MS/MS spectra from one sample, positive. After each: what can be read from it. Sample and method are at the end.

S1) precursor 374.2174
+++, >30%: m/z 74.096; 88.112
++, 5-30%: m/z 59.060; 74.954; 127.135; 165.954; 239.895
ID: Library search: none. No confident formula. Small ions: 88.112 C5H14N+, 74.096 C4H12N+, 59.060 C2H7N2+. The spectrum may be mixed. Retention 729 s. Energy setting: 30.

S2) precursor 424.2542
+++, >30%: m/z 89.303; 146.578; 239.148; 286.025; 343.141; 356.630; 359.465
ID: Tentative composition C19H38NO9+. This ion alone may not settle the call. Much of the strong signal is not assigned to this ion. The spectrum may be mixed. Retention 729 s. Energy setting: 30.

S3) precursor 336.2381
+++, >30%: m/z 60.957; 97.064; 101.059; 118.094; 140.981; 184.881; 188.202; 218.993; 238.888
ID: Tentative composition C16H34NO6+. This scan alone may not settle the call. The spectrum may be mixed. Retention 731 s. Energy setting: 30.

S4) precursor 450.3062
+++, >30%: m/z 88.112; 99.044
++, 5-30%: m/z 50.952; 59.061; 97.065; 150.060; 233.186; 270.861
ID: Tentative composition C22H44NO8+. This ion alone may not settle the call. Estimated probability 0.67. The spectrum may be mixed. Retention 732 s. Energy setting: 30.
Peak assignments: 88.112: C5H14N+; 97.065: C6H9O+; 99.044: C5H7O2+

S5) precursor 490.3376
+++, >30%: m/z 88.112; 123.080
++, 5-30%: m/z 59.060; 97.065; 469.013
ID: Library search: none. No confident formula. Small ions: 123.080 C8H11O+, 97.065 C6H9O+, 88.112 C5H14N+, 59.060 C2H7N2+. The spectrum may be mixed. Retention 732 s. Energy setting: 30.

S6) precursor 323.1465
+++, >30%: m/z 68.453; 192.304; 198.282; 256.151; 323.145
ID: Tentative composition C15H24NaO6+. This ion alone may not settle the call. Much of the strong signal is not assigned to this ion. The spectrum may be mixed. Retention 732 s. Energy setting: 30.

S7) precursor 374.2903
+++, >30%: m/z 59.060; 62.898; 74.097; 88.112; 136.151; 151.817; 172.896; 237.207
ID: Tentative composition C20H40NO5+. Much of the strong signal is not assigned to this ion. The spectrum may be mixed. Retention 732 s. Energy setting: 30.

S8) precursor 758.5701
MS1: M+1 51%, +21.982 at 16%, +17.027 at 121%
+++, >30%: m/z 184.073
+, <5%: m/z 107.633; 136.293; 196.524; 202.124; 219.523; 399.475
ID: Ion C42H81NO8P+, likely [M+H]+ of C42H80NO8P; structure open. Likely class: Glycerophospholipids. Estimated probability 0.73. Retention 734 s. Energy setting: 30.
Peak assignments: 184.073: C5H15NO4P+

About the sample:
Species: Caenorhabditis elegans
MS platform: Thermo Orbitrap ID-X Tribrid
Material: whole worms (day 1 adults)
Time: day 1 adult
Method: positive mode lipidomics, C18
Medium: NGM plates with OP50, 51 mM NaCl
Genotype: osm-8(dr170) mutant
This injection: sample source: C.Elegans tissue
Title: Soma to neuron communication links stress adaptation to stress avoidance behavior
